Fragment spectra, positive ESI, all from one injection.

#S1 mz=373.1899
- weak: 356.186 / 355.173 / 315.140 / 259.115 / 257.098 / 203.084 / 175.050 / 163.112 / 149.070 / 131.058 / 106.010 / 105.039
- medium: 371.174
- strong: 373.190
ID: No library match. No confident formula. Retention 141 s.

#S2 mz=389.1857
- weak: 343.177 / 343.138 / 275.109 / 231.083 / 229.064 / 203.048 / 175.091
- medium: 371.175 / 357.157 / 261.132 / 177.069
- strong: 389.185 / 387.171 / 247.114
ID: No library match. No confident formula. Neutral losses: H2O to 371.175. Retention 141 s.

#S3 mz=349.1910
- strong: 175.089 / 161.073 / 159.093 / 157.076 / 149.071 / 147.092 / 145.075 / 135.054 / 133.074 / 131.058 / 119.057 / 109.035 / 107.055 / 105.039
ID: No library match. No confident formula. Retention 141 s.

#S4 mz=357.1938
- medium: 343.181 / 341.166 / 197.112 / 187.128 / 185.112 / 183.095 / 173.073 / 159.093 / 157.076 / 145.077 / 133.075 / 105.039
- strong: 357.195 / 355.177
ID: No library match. No confident formula. Retention 141 s.

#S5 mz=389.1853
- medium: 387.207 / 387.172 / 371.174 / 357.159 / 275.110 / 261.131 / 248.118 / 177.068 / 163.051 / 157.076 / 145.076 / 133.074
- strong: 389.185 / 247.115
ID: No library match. No confident formula. Neutral losses: H2O to 371.174, CH4O to 357.159. Retention 142 s.

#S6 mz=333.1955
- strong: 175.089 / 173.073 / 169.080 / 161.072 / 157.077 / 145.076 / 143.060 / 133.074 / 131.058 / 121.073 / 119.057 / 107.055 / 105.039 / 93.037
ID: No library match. No confident formula. Retention 144 s.

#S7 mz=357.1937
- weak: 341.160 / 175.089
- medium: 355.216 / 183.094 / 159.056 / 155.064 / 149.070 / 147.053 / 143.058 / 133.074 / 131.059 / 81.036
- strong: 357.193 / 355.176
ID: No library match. No confident formula. Retention 144 s.

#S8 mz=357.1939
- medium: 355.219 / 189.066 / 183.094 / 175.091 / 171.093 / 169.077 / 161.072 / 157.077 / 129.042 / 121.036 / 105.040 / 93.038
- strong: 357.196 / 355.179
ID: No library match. No confident formula. Retention 146 s.

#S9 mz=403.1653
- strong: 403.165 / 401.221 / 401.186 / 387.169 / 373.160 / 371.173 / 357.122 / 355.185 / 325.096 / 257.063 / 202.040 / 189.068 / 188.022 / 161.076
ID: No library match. No confident formula. Neutral losses: C2H6O to 357.122. Retention 146 s.

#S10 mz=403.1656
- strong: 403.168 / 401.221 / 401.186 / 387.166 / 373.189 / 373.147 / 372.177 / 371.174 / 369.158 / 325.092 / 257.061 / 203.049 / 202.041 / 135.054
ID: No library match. No confident formula. Retention 148 s.

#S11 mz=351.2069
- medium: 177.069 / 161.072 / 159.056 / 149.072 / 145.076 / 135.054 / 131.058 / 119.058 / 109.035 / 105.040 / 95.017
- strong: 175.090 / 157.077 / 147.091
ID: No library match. No confident formula. Retention 151 s.

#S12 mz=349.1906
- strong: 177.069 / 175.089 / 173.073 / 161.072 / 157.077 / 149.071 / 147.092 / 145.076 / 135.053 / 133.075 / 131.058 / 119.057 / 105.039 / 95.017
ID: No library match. No confident formula. Retention 152 s.

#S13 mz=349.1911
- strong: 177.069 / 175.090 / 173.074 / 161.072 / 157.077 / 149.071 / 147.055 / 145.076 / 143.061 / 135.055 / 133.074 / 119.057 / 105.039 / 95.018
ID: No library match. No confident formula. Retention 154 s.

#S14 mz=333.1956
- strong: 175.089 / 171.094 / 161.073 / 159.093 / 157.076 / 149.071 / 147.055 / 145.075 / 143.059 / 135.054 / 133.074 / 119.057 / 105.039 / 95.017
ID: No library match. No confident formula. Retention 154 s.

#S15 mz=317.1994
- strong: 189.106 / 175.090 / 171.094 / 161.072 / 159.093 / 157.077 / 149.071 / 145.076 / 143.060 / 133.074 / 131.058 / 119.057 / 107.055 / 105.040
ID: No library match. No confident formula. Retention 155 s.

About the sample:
Organism: Sarcophyton glaucum
Instrument: maXis
Sample: extract: dichloromethane-methanol (1:1); genotype: clade D; method: C18 reverse phase, ESI positive, maXis; material: soft coral tissue, dried; latitude and longitude as deposited: 7.54 N, 134.47 E
Data set: Sarcophyton coral samples from Palau
Tags: coral
